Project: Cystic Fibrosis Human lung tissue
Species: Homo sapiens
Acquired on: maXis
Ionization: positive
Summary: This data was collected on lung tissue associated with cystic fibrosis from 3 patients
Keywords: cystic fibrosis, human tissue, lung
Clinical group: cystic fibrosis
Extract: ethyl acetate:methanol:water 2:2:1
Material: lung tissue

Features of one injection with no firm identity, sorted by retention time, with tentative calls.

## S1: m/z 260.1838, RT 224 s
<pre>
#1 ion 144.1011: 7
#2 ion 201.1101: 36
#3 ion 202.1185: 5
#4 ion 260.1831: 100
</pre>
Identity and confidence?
Tentative composition C13H26NO4+. A better scan would help confirm this. Estimated probability 0.85.
Fragment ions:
- 144.1011: C7H14NO2+ (loss of C6H12O2)
- 201.1101: C10H17O4+ (loss of C3H9N)
- 260.1831: C13H26NO4+ precursor

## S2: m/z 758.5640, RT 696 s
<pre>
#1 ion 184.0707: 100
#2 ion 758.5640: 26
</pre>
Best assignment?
Ion formula C42H81NO8P+; adduct and structure open. Likely class: Glycerophospholipids. A better scan would help confirm this. Estimated probability 0.93.

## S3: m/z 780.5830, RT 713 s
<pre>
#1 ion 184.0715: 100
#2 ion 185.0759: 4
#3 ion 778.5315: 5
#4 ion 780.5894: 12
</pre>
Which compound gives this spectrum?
Likely formula C45H82NO7P ([M+H]+, ion C45H83NO7P+). Likely class: Glycerophospholipids. A better scan would help confirm this. Estimated probability 0.83.

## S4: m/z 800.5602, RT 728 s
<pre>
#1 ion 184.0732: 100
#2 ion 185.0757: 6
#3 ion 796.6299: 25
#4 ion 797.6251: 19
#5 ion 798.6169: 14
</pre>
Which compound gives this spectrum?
Tentative composition C45H80NNaO7P+. This ion alone may not settle the call. Estimated probability 0.78.
